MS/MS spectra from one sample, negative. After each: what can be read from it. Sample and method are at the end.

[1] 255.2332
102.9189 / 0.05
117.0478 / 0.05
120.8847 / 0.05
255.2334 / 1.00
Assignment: Ion formula C16H31O2-; adduct and structure open. RT 723 s. Energy setting: 77.

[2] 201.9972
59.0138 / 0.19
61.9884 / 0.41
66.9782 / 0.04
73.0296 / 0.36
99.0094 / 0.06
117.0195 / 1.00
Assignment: No formula scored well. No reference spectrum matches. RT 718 s. Energy setting: 77.

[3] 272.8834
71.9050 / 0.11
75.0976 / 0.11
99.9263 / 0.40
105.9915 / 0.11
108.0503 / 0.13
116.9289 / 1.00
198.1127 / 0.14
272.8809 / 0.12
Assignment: Likely inorganic or metal-containing ion. A better scan would help confirm this. RT 718 s. Energy setting: 77.

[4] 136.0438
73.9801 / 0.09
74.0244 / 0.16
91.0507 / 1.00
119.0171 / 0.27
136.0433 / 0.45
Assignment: Best ion formula, uncertain: C4H10NO2S-. RT 719 s. Energy setting: 77.

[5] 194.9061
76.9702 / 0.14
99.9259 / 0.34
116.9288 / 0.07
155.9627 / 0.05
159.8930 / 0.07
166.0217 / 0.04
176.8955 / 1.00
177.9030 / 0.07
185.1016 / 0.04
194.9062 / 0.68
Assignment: Likely inorganic or metal-containing ion. RT 721 s. Energy setting: 77.

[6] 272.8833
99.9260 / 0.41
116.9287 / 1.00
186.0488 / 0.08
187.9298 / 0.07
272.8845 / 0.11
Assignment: Likely inorganic or metal-containing ion. RT 722 s. Energy setting: 77.

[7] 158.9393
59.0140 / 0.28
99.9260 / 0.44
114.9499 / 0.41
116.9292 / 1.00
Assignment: Likely inorganic or metal-containing ion. RT 717 s. Energy setting: 77.

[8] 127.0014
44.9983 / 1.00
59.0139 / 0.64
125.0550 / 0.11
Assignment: Likely salt cluster ion: C3H4O4Na-. A better scan would help confirm this. RT 718 s. Energy setting: 77.

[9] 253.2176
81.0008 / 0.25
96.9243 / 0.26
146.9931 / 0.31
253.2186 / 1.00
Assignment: Ion formula C16H29O2-; adduct and structure open. RT 720 s. Energy setting: 77.

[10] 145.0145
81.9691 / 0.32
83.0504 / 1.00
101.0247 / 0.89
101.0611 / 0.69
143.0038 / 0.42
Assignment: Ion formula C5H5O5-; adduct and structure open. Much of the strong signal is not assigned to this ion. RT 719 s. Energy setting: 77.

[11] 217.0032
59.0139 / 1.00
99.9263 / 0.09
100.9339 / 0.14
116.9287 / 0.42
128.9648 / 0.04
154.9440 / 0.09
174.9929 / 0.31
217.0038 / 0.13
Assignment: Mass differences fit C2H2O to 174.9929. No formula scored well. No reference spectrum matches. RT 718 s. Energy setting: 77.

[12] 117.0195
55.0191 / 0.01
73.0296 / 1.00 C3H5O2- loss of CO2
99.0090 / 0.11 C4H3O3- loss of H2O
99.9259 / 0.02
117.0196 / 0.40 precursor
Assignment: Tentatively Succinic acid, O=C(O)CCC(=O)O or a related isomer (C4H6O4, [M-H]-). RT 723 s. Energy setting: 77.
Possible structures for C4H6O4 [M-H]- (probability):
Succinic acid, O=C(O)CCC(=O)O 44%
none of these 56%

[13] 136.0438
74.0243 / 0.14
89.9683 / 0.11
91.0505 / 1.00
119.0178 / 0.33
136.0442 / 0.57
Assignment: Best ion formula, uncertain: C4H10NO2S-. RT 723 s. Energy setting: 77.

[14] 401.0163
78.0344 / 0.05 C5H4N-
78.9591 / 1.00 O3P-
83.0686 / 0.06
158.9260 / 0.25
172.8038 / 0.06
378.1672 / 0.06
383.0036 / 0.08
Assignment: [M-H]- of C10H16N2O11P2; best candidate, uncertain: TDP, Cc1cn(C2CC(O)C(COP(=O)(O)OP(=O)(O)O)O2)c(=O)[nH]c1=O. Likely class: Pyrimidine nucleotides. RT 722 s. Energy setting: 77.
Possible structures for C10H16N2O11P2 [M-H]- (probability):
TDP, Cc1cn(C2CC(O)C(COP(=O)(O)OP(=O)(O)O)O2)c(=O)[nH]c1=O 61%
Thymidine-3',5'-diphosphate, Cc1cn(C2CC(OP(=O)(O)O)C(COP(=O)(O)O)O2)c(=O)[nH]c1=O 15%
Cc1cn(C2CC(OP(=O)(O)OP(=O)(O)O)C(CO)O2)c(=O)[nH]c1=O 12%
none of these 12%

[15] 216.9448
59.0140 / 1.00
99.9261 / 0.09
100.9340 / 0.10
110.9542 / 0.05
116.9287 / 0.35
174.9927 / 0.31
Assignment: Likely inorganic or metal-containing ion. A better scan would help confirm this. The spectrum may be mixed. RT 723 s. Energy setting: 77.

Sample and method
Organism or sample type: Escherichia coli
Acquired on: Thermo Orbitrap Exploris 240
Preparation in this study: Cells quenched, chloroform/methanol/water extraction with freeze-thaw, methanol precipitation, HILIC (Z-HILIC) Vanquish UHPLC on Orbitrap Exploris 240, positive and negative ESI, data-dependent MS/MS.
Material: bacterial cell pellet
Strain: clinical isolate
Time: 4 h
Dose: 4x MIC
Data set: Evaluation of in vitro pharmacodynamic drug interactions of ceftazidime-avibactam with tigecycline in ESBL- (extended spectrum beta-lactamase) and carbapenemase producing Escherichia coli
